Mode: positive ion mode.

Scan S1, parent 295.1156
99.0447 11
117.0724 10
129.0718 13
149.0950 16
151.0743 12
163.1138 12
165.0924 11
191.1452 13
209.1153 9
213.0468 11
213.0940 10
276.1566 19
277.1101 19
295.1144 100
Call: Best ion formula, uncertain: C13H20NaO6+. This scan alone may not settle the call. Observed at 2.9 min.

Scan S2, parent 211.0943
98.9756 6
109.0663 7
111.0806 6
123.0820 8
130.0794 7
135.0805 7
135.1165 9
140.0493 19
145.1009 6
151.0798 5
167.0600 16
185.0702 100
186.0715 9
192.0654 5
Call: Best ion formula, uncertain: C9H16NaO4+. This scan alone may not settle the call. Much of the strong signal is not assigned to this ion. Observed at 2.9 min.

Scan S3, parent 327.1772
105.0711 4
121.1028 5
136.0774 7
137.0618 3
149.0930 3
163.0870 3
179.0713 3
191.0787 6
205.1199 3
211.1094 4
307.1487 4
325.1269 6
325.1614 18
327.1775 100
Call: Best ion formula, uncertain: C16H24N4NaO2+. This scan alone may not settle the call. Observed at 2.6 min.

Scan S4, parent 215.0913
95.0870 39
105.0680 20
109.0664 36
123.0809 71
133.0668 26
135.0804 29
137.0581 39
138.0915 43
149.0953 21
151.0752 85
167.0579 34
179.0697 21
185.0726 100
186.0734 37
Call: Best ion formula, uncertain: C10H15O5+. This scan alone may not settle the call. Much of the strong signal is not assigned to this ion. Observed at 2.5 min.

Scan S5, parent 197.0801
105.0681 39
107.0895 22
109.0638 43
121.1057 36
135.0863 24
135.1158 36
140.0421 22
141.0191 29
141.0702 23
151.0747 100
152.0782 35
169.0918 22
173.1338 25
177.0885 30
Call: Tentatively Cantharidin, CC12C(=O)OC(=O)C1(C)C1CCC2O1 (C10H12O4, [M+H]+). Observed at 2.4 min.

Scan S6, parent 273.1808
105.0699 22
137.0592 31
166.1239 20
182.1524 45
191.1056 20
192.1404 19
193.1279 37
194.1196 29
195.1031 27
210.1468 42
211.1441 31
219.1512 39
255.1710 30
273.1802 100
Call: Best ion formula, uncertain: C13H25N2O4+. This scan alone may not settle the call. Observed at 2.6 min.

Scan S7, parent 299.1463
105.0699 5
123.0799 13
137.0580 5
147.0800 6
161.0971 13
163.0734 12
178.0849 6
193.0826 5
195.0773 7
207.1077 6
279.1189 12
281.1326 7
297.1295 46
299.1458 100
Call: Best ion formula, uncertain: C13H24NaO6+. This scan alone may not settle the call. Observed at 2.3 min.

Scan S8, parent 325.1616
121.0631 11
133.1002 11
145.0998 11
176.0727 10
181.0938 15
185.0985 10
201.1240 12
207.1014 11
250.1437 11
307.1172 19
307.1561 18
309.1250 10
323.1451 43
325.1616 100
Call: Best ion formula, uncertain: C15H26NaO6+. Observed at 2.8 min.

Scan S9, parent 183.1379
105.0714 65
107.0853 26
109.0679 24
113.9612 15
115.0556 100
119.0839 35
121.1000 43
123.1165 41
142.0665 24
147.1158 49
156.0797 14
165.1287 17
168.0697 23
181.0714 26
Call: Ion formula C11H19O2+; adduct and structure open. Observed at 2.8 min.

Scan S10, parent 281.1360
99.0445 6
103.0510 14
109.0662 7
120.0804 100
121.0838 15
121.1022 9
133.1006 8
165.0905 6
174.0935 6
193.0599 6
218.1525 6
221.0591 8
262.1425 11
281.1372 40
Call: Small ions: 133.1006 C10H13+, 120.0804 C8H10N+, 99.0445 C5H7O2+. Observed at 2.7 min.

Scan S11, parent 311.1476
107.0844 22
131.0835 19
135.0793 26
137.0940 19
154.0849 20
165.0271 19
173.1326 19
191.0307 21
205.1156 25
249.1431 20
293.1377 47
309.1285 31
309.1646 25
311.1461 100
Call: Mass differences fit H2O to 293.1377, C6H12O6 to 131.0835. Small ions: 173.1326 C13H17+. Observed at 2.9 min.

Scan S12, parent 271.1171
97.0658 11
107.0895 9
111.0811 8 C7H11O+ loss of C6H8O5
117.0729 7
135.0790 10
139.0339 11
145.1008 10 C11H13+ loss of C2H6O6
149.0946 8
151.0391 100 C8H7O3+ loss of C5H12O3
151.0739 11
152.0452 14
189.0921 9
191.0230 9
195.1023 9 C11H15O3+ loss of C2H4O3
Call: Best ion formula, uncertain: C13H19O6+. (p = 0.63). Observed at 1.9 min.

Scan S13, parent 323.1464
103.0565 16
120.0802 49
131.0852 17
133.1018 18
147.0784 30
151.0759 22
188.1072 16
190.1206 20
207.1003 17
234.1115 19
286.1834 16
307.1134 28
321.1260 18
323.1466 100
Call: Small ions: 151.0759 C9H11O2+, 133.1018 C10H13+, 131.0852 C10H11+, 120.0802 C8H10N+. Observed at 2.8 min.

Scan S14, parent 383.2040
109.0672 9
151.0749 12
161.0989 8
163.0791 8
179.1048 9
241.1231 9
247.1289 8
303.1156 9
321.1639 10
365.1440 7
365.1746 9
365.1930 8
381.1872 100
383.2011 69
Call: Formula candidates: C18H32NaO7+, score 0.19. Observed at 3.0 min.

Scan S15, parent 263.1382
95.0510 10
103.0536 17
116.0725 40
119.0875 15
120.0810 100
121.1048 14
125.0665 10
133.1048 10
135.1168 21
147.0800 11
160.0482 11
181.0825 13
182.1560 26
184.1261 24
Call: Likely formula C14H18N2O3 ([M+H]+, ion C14H19N2O3+). Observed at 2.3 min.

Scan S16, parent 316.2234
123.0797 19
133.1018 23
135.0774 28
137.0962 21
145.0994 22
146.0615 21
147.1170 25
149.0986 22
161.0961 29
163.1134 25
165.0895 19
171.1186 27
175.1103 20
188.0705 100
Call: Best ion formula, uncertain: C15H30N3O4+. This scan alone may not settle the call. Observed at 2.9 min.

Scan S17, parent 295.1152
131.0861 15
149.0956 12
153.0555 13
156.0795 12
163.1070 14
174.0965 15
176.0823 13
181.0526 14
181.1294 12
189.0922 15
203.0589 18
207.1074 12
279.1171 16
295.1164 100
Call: Best ion formula, uncertain: C13H20NaO6+. This scan alone may not settle the call. Observed at 2.3 min.

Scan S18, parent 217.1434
105.0712 48
107.0862 22 C8H11+ loss of C3H10O4
119.0852 7 C9H11+ loss of C2H10O4
121.0645 6 C8H9O+ loss of C3H12O3
121.1017 100 C9H13+ loss of C2H8O4
122.1050 10
123.0818 8
135.1194 16
139.0738 6
145.1008 8 C11H13+ loss of H8O4
147.0822 6
159.0776 10
172.0368 6
202.0545 6
Call: Ion formula C11H21O4+; adduct and structure open. This scan alone may not settle the call. (p = 0.93). Observed at 2.6 min.

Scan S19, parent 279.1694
95.0842 8
103.0544 8 C8H7+ loss of C7H16N2O3
109.0640 10 C7H9O+ loss of C8H14N2O2
120.0808 100 C8H10N+ loss of C7H13NO3
121.0843 13
133.0983 6
135.0810 6 C9H11O+ loss of C6H12N2O2
166.0816 6
177.1251 8
191.0470 6
192.0262 18
204.0454 6
244.1340 9 C15H18NO2+ loss of H2O + NH3
263.0182 7
Call: Likely formula C15H22N2O3 ([M+H]+, ion C15H23N2O3+). Class: Carboxylic acids and derivatives. (p = 0.83). Observed at 2.9 min.

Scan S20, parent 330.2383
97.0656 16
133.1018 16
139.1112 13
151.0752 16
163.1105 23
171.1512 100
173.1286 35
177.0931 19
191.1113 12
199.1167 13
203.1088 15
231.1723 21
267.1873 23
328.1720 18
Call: Ion formula C16H32N3O4+; adduct and structure open. This scan alone may not settle the call. Observed at 2.8 min.

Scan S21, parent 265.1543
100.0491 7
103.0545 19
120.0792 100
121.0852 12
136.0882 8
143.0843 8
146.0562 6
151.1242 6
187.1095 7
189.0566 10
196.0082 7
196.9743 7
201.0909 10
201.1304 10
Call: Likely formula C14H20N2O3 ([M+H]+, ion C14H21N2O3+). Observed at 1.7 min.

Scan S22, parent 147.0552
102.0349 6
104.0303 4
104.0498 19 C7H6N+ loss of HNCO
105.0330 6 C7H5O+ loss of CH2N2
105.0562 6 C7H7N+•
108.0434 4 C6H6NO+ loss of C2HN
110.0608 4
117.0585 6
118.0670 10
120.0447 24 C7H6NO+ loss of HCN
129.0454 12 C8H5N2+ loss of H2O
130.0325 27
131.0289 6
147.0548 100 C8H7N2O+ precursor
Call: Likely formula C8H6N2O ([M+H]+, ion C8H7N2O+). This scan alone may not settle the call. (p = 0.89). Observed at 1.5 min.
Candidates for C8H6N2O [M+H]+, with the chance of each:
- 2H-phthalazin-1-one, O=c1[nH]ncc2ccccc12: 0.19
- 2-aminoindol-3-one, NC1=Nc2ccccc2C1=O: 0.06
- 4-quinazolinol, Oc1ncnc2ccccc12: 0.04
- something else: 0.71

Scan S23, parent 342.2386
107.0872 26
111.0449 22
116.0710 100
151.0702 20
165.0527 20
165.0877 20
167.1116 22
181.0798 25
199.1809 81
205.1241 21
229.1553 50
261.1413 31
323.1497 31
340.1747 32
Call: Best ion formula, uncertain: C17H32N3O4+. Observed at 2.7 min.

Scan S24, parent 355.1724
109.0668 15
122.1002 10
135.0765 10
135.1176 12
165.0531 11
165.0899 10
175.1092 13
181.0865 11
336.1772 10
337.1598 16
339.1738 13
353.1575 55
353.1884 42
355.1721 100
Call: Mass differences fit C6H12O6 to 175.1092. Observed at 2.8 min.

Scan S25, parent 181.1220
103.0552 14
105.0697 100 C8H9+ loss of C3H8O2
106.0755 11
107.0843 12
109.0648 6 C7H9O+ loss of C4H8O
119.0831 17
120.0908 11
121.0660 7
121.1003 90 C9H13+ loss of C2H4O2
122.1038 29
123.0780 15
133.0754 14
135.1140 7
139.1114 6 C9H15O+ loss of C2H2O
Call: Likely formula C11H16O2 ([M+H]+, ion C11H17O2+). This scan alone may not settle the call. (p = 0.74). Observed at 2.6 min.

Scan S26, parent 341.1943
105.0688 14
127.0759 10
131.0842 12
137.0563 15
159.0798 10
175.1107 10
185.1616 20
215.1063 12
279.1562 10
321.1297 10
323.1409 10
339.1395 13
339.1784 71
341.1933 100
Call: Formula candidates: C18H29O6+, score 0.71. Under C18H29O6+: assigned ions: 175.1107 C12H15O+, 159.0798 C11H11O+, 127.0759 C7H11O2+, 105.0688 C8H9+. Observed at 3.0 min.

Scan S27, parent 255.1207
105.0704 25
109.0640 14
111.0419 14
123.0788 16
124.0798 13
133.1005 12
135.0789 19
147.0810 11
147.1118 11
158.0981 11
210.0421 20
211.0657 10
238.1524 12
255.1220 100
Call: Mass differences fit C5H8O4 to 123.0788, C6H10O4 to 109.0640. Small ions: 147.1118 C6H15N2O2+, 133.1005 C10H13+, 105.0704 C8H9+. Observed at 2.6 min.

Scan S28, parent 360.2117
133.0962 12 C5H13N2O2+
141.1030 17 C7H13N2O+
145.0984 14
151.1145 14
156.0991 18
165.0913 15 C10H13O2+ loss of C6H17N3O4
171.0794 13 C12H11O+ loss of C4H19N3O5
183.1084 32
193.1172 14 C7H17N2O4+ loss of C9H13NO2
200.1403 24
201.1242 100 C9H17N2O3+ loss of C7H13NO3
212.0911 26 C10H14NO4+ loss of C6H16N2O2
213.1245 14
263.1338 29
Call: Best ion formula, uncertain: C16H30N3O6+. This scan alone may not settle the call. (p = 0.80). Observed at 2.9 min.

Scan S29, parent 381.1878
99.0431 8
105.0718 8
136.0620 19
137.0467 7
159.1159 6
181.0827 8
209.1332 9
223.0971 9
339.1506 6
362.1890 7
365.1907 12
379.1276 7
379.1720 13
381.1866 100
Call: Best ion formula, uncertain: C18H30NaO7+. This scan alone may not settle the call. Observed at 3.0 min.

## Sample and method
Source: Atta texana
Mass spectrometer: maXis
Study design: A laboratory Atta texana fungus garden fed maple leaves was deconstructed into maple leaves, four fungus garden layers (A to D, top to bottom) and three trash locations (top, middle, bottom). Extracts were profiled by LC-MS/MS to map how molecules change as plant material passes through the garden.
Material: fungus garden
Extract: dichloromethane-methanol (2:1)
Setting: fungus garden layer B
Method: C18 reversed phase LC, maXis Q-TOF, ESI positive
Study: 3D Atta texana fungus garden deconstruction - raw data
